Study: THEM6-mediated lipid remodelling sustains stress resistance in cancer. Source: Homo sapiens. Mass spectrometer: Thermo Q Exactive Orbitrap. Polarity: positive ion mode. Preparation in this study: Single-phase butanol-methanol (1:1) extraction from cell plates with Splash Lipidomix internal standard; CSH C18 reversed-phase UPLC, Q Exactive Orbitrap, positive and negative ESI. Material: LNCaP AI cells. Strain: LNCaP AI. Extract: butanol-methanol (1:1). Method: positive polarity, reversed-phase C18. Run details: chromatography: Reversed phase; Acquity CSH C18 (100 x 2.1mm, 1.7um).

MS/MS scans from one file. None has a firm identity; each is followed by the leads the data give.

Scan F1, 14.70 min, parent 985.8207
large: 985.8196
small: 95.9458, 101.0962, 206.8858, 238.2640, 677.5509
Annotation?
Composition C63H110NaO6+; not identified further. Another ion of the same compound would help confirm this.

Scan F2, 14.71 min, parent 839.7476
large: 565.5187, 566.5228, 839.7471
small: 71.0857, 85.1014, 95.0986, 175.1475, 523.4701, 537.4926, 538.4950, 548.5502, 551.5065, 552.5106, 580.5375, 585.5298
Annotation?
Composition C53H100NaO5+; not identified further. Class: Glycerolipids. Another ion of the same compound would help confirm this. Estimated probability 0.98.
Assigned peaks: 839.7471 = precursor; 551.5065 = C35H67O4+; 523.4701 = C31H64NaO4+; 175.1475 = C13H19+; 85.1014 = C6H13+; 71.0857 = C5H11+

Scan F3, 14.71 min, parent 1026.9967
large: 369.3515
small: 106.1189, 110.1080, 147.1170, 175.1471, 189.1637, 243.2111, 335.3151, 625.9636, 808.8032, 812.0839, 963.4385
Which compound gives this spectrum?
Tentatively the lipid CE 44:4 (C71H124O2, [M+NH4]+). Estimated probability 0.59.
Assigned peaks: 369.3515 = C27H45+; 243.2111 = C18H27+; 189.1637 = C14H21+; 147.1170 = C11H15+

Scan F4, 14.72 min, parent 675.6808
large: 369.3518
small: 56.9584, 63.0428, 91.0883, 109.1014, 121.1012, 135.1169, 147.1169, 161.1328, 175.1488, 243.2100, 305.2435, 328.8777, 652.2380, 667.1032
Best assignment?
Formula candidates: C49H87+ (61% of fragment height). Top candidate: [M+H]+ of C49H86. Assuming C49H87+: assigned ions: 369.3518 C27H45+, 175.1488 C13H19+, 161.1328 C12H17+, 147.1169 C11H15+, 135.1169 C10H15+. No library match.

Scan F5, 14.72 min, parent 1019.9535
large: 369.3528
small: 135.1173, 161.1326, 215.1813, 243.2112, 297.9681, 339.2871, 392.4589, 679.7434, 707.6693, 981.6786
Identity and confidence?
Fragments with one fitting formula: 161.1326 C12H17+, 135.1173 C10H15+. Formula: undetermined. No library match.

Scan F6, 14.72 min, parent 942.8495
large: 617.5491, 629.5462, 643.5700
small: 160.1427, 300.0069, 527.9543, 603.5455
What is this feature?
Composition C60H112NO6+; not identified further.

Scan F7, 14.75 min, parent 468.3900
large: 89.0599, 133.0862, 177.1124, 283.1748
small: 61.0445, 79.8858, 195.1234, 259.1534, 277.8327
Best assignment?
C24H54NO7+; most likely C24H50O7 as [M+NH4]+. No structure assigned. Class: Organooxygen compounds. Estimated probability 0.83.
Structure candidates for C24H50O7 [M+NH4]+, most likely first: Hexaethylene glycol monododecyl ether, CCCCCCCCCCCCOCCOCCOCCOCCOCCOCCO: 0.38; CCCCCCCCCCC(C)OCCOCCOCCOCCOCCOCCO (in silico): 0.05; other: 0.57
Assigned peaks: 283.1748 = C12H27O7+; 195.1234 = C8H19O5+

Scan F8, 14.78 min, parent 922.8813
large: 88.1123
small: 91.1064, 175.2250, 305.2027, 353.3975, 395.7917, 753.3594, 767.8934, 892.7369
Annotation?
Best ion formula, uncertain: C58H116NO6+. Estimated probability 0.84.

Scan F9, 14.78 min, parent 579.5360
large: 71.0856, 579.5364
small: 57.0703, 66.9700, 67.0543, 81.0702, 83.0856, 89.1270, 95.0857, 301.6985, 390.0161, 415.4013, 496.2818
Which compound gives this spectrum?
Best ion formula, uncertain: C37H71O4+. Another ion of the same compound would help confirm this. Estimated probability 0.63.
Assigned peaks: 579.5364 = precursor; 95.0857 = C7H11+; 83.0856 = C6H11+; 81.0702 = C6H9+; 71.0856 = C5H11+; 67.0543 = C5H7+; 57.0703 = C4H9+

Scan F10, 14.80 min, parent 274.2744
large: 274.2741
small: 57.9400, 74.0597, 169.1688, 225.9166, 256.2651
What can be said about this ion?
C16H36NO2+; most likely C16H35NO2 as [M+H]+. No structure assigned.

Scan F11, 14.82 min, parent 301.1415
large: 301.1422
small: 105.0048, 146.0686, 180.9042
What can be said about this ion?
Composition C16H22NaO4+; not identified further. Another ion of the same compound would help confirm this.

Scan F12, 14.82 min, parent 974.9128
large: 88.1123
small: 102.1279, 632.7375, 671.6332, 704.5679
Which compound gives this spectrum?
Best ion formula, uncertain: C62H120NO6+. Class: Glycerolipids. Estimated probability 0.90.
Assigned peaks: 671.6332 = C45H83O3+

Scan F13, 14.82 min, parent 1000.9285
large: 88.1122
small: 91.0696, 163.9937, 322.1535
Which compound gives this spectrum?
Best ion formula, uncertain: C64H122NO6+. Class: Glycerolipids. Estimated probability 0.82.

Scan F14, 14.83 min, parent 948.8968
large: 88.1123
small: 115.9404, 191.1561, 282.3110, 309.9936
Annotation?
Best ion formula, uncertain: C60H118NO6+. Class: Glycerolipids. Estimated probability 0.90.

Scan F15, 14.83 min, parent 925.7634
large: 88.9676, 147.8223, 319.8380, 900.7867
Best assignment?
Composition C57H106KO6+; not identified further. Another ion of the same compound would help confirm this. Much of the strong signal is not assigned to this ion.

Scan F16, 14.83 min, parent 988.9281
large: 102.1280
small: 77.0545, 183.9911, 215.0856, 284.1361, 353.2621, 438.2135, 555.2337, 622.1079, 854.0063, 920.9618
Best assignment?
Best ion formula, uncertain: C63H122NO6+. Estimated probability 0.81.

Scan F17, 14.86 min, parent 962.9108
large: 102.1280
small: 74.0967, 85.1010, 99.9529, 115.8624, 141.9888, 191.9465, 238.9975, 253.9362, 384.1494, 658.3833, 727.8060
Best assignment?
Fragments with one fitting formula: 102.1280 C6H16N+, 74.0967 C4H12N+. Formula: undetermined. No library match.

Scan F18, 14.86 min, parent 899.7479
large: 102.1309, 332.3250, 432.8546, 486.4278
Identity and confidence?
Composition C55H104KO6+; not identified further. Another ion of the same compound would help confirm this. Much of the strong signal is not assigned to this ion.

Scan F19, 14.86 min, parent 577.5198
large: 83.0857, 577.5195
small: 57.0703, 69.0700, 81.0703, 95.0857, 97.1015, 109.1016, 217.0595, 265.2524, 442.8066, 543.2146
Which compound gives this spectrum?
C37H69O4+; most likely C37H70O5 as [M+H-H2O]+. No structure assigned. Estimated probability 0.85.
Assigned peaks: 577.5195 = precursor; 265.2524 = C18H33O+; 109.1016 = C8H13+; 97.1015 = C7H13+; 95.0857 = C7H11+; 83.0857 = C6H11+; 81.0703 = C6H9+; 69.0700 = C5H9+; 57.0703 = C4H9+

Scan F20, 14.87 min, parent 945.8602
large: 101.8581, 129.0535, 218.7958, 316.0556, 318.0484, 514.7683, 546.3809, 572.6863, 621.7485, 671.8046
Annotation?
Composition C59H113N2O6+; not identified further. Another ion of the same compound would help confirm this.

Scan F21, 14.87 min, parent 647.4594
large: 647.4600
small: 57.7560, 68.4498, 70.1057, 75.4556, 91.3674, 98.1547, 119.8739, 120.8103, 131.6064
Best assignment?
Best ion formula, uncertain: C42H64O3P+. A better scan would help confirm this.

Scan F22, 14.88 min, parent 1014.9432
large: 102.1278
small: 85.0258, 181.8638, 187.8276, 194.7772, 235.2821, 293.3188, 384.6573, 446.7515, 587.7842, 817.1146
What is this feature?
Best ion formula, uncertain: C65H124NO6+. Estimated probability 0.59.

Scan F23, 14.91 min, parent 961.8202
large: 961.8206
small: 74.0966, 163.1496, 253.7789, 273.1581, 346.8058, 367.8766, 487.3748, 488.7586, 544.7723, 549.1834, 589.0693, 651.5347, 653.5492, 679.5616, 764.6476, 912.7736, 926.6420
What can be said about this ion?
Composition C61H110NaO6+; not identified further. Another ion of the same compound would help confirm this.

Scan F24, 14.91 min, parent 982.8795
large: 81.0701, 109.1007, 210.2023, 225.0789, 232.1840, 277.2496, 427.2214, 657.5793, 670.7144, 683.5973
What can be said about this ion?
Composition C63H116NO6+; not identified further.

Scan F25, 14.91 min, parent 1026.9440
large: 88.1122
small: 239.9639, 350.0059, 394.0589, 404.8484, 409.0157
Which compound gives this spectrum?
Best ion formula, uncertain: C66H124NO6+. Estimated probability 0.73.
